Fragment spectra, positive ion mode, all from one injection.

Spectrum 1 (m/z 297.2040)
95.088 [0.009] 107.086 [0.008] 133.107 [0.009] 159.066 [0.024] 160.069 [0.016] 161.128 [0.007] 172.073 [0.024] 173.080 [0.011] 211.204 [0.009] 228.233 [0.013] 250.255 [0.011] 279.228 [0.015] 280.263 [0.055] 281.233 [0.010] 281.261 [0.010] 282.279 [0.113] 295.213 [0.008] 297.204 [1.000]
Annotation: Unknown. Eluted at 5.9 min.

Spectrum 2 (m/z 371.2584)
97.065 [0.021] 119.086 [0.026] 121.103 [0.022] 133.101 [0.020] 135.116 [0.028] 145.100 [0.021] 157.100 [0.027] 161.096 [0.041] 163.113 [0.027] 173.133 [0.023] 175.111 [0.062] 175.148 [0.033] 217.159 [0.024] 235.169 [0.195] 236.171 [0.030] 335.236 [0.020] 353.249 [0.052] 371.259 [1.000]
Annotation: Likely 3-oxochola-4,6-dien-24-oate, CC(CCC(=O)O)C1CCC2C3C=CC4=CC(=O)CCC4(C)C3CCC12C (C24H34O3, [M+H]+). (p = 0.85). Eluted at 5.9 min.
Fragment ions: 371.259 C24H35O3+ precursor; 335.236 C24H31O+ (loss of 2 H2O); 235.169 C15H23O2+; 217.159 C15H21O+; 175.148 C13H19+; 175.111 C12H15O+; 161.096 C11H13O+; 145.100 C11H13+; 135.116 C10H15+; 119.086 C9H11+; 97.065 C6H9O+
Chance of each structure for C24H34O3 [M+H]+: 0.85 3-oxochola-4,6-dien-24-oate, CC(CCC(=O)O)C1CCC2C3C=CC4=CC(=O)CCC4(C)C3CCC12C; 0.03 C=CCC1CC2=CC(=O)CCC2(C)C2CCC3(C)C(CC(=O)O)CCC3C12; 0.12 something else

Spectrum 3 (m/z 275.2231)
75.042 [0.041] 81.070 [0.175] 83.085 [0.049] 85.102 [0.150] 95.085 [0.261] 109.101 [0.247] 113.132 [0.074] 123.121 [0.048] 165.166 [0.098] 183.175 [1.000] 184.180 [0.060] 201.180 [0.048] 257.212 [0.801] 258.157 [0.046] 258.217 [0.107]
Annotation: Mass differences fit H2O to 257.212. By mass alone: 113.132 C8H17+, 85.102 C6H13+. Eluted at 5.9 min.

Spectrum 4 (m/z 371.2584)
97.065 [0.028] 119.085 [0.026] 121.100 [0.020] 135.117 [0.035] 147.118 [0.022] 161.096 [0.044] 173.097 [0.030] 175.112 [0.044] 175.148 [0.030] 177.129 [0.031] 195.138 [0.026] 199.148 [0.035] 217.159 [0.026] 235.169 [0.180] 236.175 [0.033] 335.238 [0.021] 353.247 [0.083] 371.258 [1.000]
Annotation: Likely 3-oxochola-4,6-dien-24-oate, CC(CCC(=O)O)C1CCC2C3C=CC4=CC(=O)CCC4(C)C3CCC12C (C24H34O3, [M+H]+). (p = 0.83). Eluted at 5.9 min.
Fragment ions: 371.258 C24H35O3+ precursor; 353.247 C24H33O2+ (loss of H2O); 235.169 C15H23O2+; 217.159 C15H21O+; 199.148 C15H19+; 195.138 C12H19O2+; 175.148 C13H19+; 175.112 C12H15O+; 161.096 C11H13O+; 135.117 C10H15+; 119.085 C9H11+; 97.065 C6H9O+
Chance of each structure for C24H34O3 [M+H]+: 0.83 3-oxochola-4,6-dien-24-oate, CC(CCC(=O)O)C1CCC2C3C=CC4=CC(=O)CCC4(C)C3CCC12C; 0.03 C=CCC1CC2=CC(=O)CCC2(C)C2CCC3(C)C(CC(=O)O)CCC3C12; 0.14 something else

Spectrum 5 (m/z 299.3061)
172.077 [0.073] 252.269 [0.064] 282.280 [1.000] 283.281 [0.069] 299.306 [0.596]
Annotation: Mass differences fit NH3 to 282.280. Formula candidates: C18H39N2O+ 0.89. Top candidate: [M+H]+ of C18H38N2O. If C18H39N2O+: peaks explained: 282.280 C18H36NO+, 252.269 C17H34N+. Eluted at 5.9 min.

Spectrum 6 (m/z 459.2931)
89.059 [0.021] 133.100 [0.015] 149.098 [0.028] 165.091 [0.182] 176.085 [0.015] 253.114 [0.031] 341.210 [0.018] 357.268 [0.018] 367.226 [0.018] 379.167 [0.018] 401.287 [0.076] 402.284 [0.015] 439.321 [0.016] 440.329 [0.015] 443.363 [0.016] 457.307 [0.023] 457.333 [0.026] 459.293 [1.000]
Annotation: Tentative composition C22H44NaO8+. (p = 0.59). Eluted at 6.0 min.
Fragment ions: 459.293 C22H44NaO8+ precursor; 401.287 C20H42NaO6+ (loss of C2H2O2); 165.091 C10H13O2+; 89.059 C4H9O2+

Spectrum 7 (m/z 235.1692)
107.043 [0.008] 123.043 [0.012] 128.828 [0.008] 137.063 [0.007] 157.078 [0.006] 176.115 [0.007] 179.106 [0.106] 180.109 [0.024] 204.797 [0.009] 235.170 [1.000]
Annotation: C15H23O2+; most likely C15H22O2 as [M+H]+. No structure assigned. A better scan would help confirm this. (p = 0.83). Eluted at 6.0 min.
Fragment ions: 235.170 C15H23O2+ precursor; 179.106 C11H15O2+ (loss of C4H8)

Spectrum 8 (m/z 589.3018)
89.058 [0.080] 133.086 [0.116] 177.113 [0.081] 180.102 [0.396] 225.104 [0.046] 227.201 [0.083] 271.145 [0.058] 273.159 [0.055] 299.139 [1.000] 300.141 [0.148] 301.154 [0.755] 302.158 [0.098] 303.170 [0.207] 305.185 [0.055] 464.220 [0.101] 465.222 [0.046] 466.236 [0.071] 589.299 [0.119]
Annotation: Tentatively C=CC1=C(C)C(Cc2[nH]c(Cc3[nH]c(C=C4NC(=O)C(C)=C4CC)c(C)c3CCC(=O)O)c(CCC(=O)O)c2C)NC1=O or a related isomer (C33H40N4O6, [M+H]+). (p = 0.50). Eluted at 6.1 min.
Fragment ions: 466.236 C31H32NO3+; 305.185 C17H25N2O3+; 303.170 C17H23N2O3+; 301.154 C17H21N2O3+; 299.139 C17H19N2O3+; 273.159 C16H21N2O2+; 271.145 C16H19N2O2+; 227.201 C14H27O2+; 180.102 C10H14NO2+

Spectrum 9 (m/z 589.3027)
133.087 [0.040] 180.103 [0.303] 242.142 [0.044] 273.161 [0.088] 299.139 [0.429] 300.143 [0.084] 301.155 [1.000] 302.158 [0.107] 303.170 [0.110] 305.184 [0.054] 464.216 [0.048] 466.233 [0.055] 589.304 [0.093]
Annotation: C33H41N4O6+; most likely C33H40N4O6 as [M+H]+. No structure assigned. (p = 0.93). Eluted at 6.1 min.
Fragment ions: 589.304 C33H41N4O6+ precursor; 466.233 C26H32N3O5+; 464.216 C26H30N3O5+; 303.170 C17H23N2O3+; 301.155 C17H21N2O3+; 299.139 C17H19N2O3+
Chance of each structure for C33H40N4O6 [M+H]+: 0.30 C=CC1=C(C)C(Cc2[nH]c(Cc3[nH]c(CC4NC(=O)C(C)=C4C=C)c(C)c3CCC(=O)O)c(CCC(=O)O)c2C)NC1=O; 0.03 C=CC1=C(C)C(Cc2[nH]c(Cc3[nH]c(CC4NC(=O)C(C=C)=C4C)c(C)c3CCC(=O)O)c(CCC(=O)O)c2C)NC1=O (in silico); 0.67 something else

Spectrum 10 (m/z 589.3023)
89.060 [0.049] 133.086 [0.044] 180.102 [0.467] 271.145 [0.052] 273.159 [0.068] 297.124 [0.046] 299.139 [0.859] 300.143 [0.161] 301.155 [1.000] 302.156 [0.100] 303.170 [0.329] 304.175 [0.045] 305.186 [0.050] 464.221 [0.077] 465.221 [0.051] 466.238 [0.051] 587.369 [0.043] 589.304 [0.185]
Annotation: Tentatively C=CC1=C(C)C(Cc2[nH]c(Cc3[nH]c(C=C4NC(=O)C(C)=C4CC)c(C)c3CCC(=O)O)c(CCC(=O)O)c2C)NC1=O or a related isomer (C33H40N4O6, [M+H]+). Class: Tetrapyrroles and derivatives. (p = 0.50). Eluted at 6.1 min.
Fragment ions: 589.304 C33H41N4O6+ precursor; 466.238 C31H32NO3+; 464.221 C31H30NO3+; 305.186 C17H25N2O3+; 303.170 C17H23N2O3+; 301.155 C17H21N2O3+; 299.139 C17H19N2O3+; 297.124 C17H17N2O3+; 273.159 C16H21N2O2+; 271.145 C16H19N2O2+; 180.102 C10H14NO2+

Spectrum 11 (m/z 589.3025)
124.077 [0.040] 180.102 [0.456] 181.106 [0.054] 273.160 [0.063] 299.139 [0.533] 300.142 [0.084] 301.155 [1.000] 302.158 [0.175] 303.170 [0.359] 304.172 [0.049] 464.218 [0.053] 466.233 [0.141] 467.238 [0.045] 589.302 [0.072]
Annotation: C33H41N4O6+; most likely C33H40N4O6 as [M+H]+. No structure assigned. (p = 0.95). Eluted at 6.1 min.
Fragment ions: 589.302 C33H41N4O6+ precursor; 466.233 C26H32N3O5+; 464.218 C26H30N3O5+; 303.170 C17H23N2O3+; 301.155 C17H21N2O3+; 299.139 C17H19N2O3+; 273.160 C16H21N2O2+; 180.102 C10H14NO2+
Chance of each structure for C33H40N4O6 [M+H]+: 0.30 C=CC1=C(C)C(Cc2[nH]c(Cc3[nH]c(CC4NC(=O)C(C)=C4C=C)c(C)c3CCC(=O)O)c(CCC(=O)O)c2C)NC1=O; 0.03 C=CC1=C(C)C(Cc2[nH]c(Cc3[nH]c(CC4NC(=O)C(C=C)=C4C)c(C)c3CCC(=O)O)c(CCC(=O)O)c2C)NC1=O (in silico); 0.67 something else

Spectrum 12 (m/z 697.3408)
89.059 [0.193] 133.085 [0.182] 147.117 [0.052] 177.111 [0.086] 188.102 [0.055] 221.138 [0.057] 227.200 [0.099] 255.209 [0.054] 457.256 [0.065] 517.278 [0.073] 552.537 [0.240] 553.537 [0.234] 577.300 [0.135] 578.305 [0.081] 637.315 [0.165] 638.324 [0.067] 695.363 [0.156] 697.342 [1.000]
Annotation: Tentative composition C33H54NaO14+. Eluted at 6.2 min.

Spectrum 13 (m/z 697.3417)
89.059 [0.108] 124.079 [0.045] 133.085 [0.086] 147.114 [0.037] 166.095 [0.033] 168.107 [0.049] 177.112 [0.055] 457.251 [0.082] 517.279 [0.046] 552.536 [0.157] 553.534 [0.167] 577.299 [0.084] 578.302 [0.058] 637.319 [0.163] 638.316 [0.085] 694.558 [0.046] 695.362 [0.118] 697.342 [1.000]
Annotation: Tentative composition C33H54NaO14+. A better scan would help confirm this. Eluted at 6.2 min.

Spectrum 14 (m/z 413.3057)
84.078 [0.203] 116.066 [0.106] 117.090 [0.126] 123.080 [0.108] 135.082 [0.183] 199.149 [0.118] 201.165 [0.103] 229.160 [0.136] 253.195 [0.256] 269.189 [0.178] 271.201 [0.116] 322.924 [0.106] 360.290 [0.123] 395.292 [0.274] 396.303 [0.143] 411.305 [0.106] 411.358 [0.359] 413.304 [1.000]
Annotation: Tentative composition C27H41O3+. Eluted at 6.2 min.

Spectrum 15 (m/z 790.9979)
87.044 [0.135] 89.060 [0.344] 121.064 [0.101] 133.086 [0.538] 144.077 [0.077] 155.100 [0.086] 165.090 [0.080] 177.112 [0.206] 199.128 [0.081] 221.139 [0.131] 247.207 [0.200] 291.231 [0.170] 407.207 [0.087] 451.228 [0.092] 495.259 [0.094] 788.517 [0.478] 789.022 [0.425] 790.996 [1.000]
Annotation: By mass alone: 89.060 C4H9O2+, 87.044 C4H7O2+. Commonly read as 89.060 (polyethylene glycol unit), though other structures fit. Eluted at 6.3 min.

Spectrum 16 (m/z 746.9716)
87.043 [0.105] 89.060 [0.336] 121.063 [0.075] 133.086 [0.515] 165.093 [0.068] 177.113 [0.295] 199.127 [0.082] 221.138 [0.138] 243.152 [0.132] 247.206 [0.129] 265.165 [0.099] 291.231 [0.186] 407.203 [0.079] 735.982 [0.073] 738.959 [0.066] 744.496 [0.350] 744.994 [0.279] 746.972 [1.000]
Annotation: By mass alone: 89.060 C4H9O2+, 87.043 C4H7O2+. Commonly read as 89.060 (polyethylene glycol unit), though other structures fit. Eluted at 6.3 min.

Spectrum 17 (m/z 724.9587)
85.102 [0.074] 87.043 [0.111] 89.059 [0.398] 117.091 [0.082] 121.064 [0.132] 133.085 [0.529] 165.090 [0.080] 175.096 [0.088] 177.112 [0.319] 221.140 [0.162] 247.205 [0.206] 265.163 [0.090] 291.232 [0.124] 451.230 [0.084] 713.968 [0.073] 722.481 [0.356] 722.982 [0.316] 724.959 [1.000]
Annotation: By mass alone: 117.091 C6H13O2+, 89.059 C4H9O2+, 87.043 C4H7O2+, 85.102 C6H13+. Commonly read as 89.059 (polyethylene glycol unit), though other structures fit. Eluted at 6.3 min.

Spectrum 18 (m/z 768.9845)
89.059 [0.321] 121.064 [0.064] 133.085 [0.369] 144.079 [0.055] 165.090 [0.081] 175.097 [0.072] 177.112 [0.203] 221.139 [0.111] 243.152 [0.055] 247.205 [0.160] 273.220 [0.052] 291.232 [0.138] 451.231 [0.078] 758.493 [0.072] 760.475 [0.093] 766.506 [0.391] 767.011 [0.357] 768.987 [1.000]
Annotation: By mass alone: 89.059 C4H9O2+. Commonly read as 89.059 (polyethylene glycol unit), though other structures fit. Eluted at 6.3 min.

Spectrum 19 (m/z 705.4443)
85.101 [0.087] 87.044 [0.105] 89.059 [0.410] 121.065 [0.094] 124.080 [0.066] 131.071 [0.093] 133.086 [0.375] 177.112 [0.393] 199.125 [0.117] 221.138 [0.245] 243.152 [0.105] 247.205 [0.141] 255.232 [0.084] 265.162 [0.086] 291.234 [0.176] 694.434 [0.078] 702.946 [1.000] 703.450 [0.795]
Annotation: By mass alone: 121.065 C8H9O+, 89.059 C4H9O2+, 87.044 C4H7O2+, 85.101 C6H13+. Commonly read as 89.059 (polyethylene glycol unit), though other structures fit. Eluted at 6.3 min.

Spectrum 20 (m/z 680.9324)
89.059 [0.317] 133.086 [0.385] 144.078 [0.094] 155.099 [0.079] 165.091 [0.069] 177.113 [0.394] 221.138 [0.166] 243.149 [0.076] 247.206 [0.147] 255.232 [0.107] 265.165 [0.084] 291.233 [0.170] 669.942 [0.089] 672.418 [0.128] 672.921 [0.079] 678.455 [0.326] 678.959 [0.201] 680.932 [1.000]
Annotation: By mass alone: 165.091 C10H13O2+, 89.059 C4H9O2+. Commonly read as 89.059 (polyethylene glycol unit), though other structures fit. Eluted at 6.3 min.

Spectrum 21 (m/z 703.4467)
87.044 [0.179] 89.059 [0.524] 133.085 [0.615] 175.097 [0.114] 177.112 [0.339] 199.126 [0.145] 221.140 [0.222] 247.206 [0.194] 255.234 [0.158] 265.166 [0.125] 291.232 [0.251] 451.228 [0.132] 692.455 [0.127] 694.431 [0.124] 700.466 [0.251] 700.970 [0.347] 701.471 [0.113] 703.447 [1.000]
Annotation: By mass alone: 89.059 C4H9O2+, 87.044 C4H7O2+. Commonly read as 89.059 (polyethylene glycol unit), though other structures fit. Eluted at 6.3 min.

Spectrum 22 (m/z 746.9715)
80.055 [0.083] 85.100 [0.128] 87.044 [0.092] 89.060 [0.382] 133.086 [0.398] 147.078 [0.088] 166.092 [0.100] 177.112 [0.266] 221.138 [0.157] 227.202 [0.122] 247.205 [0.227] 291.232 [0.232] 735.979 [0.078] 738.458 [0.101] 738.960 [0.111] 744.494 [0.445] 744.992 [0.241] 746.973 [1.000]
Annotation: By mass alone: 89.060 C4H9O2+, 87.044 C4H7O2+. Commonly read as 89.060 (polyethylene glycol unit), though other structures fit. Eluted at 6.3 min.

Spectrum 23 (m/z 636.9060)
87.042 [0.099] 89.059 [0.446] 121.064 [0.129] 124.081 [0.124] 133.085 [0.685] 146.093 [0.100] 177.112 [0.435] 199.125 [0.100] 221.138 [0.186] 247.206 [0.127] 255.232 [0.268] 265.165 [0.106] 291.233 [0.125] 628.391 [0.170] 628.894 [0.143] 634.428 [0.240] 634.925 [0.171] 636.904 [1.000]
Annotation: By mass alone: 89.059 C4H9O2+. Commonly read as 89.059 (polyethylene glycol unit), though other structures fit. Eluted at 6.3 min.

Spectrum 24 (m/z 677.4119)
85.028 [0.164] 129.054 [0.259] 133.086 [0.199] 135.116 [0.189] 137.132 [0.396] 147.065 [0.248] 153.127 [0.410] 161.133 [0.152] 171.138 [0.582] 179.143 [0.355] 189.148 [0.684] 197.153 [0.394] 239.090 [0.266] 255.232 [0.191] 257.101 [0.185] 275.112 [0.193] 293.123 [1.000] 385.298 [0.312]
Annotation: C34H61O13+; most likely C34H60O13 as [M+H]+. No structure assigned. (p = 0.78). Eluted at 6.3 min.
Fragment ions: 293.123 C12H21O8+; 275.112 C12H19O7+; 257.101 C12H17O6+; 255.232 C16H31O2+; 239.090 C12H15O5+; 197.153 C12H21O2+; 189.148 C10H21O3+; 179.143 C12H19O+; 171.138 C10H19O2+; 153.127 C10H17O+; 147.065 C6H11O4+; 137.132 C10H17+; 135.116 C10H15+; 129.054 C6H9O3+; 85.028 C4H5O2+
Chance of each structure for C34H60O13 [M+H]+: 0.10 CCCCCCCC=CC(CC(=O)O)OC(=O)CC(CCCCCCC)OC1OC(C)C(O)C(O)C1OC1OC(C)C(O)C(O)C1O (in silico); 0.03 CCCCCC=CCCC(CC(=O)OC(CCCCCCC)CC(=O)O)OC1OC(C)C(O)C(O)C1OC1OC(C)C(O)C(O)C1O; 0.87 something else

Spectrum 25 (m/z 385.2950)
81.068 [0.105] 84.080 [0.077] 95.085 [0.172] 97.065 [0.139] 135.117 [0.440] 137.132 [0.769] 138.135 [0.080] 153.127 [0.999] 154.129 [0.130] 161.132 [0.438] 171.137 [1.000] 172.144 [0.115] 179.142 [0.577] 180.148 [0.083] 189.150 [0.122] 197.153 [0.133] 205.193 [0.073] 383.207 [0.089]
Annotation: Tentative composition C22H41O5+. (p = 0.72). Eluted at 6.4 min.
Fragment ions: 197.153 C12H21O2+; 179.142 C12H19O+; 171.137 C10H19O2+; 161.132 C12H17+; 153.127 C10H17O+; 137.132 C10H17+; 135.117 C10H15+; 97.065 C6H9O+; 95.085 C7H11+

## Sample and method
Species: Homo sapiens
MS platform: maXis impact HD
Study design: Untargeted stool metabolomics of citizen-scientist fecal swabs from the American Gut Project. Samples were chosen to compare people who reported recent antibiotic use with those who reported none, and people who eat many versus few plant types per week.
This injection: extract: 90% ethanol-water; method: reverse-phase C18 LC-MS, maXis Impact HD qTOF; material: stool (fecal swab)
Study: American Gut Phase 1 - Metabolomics
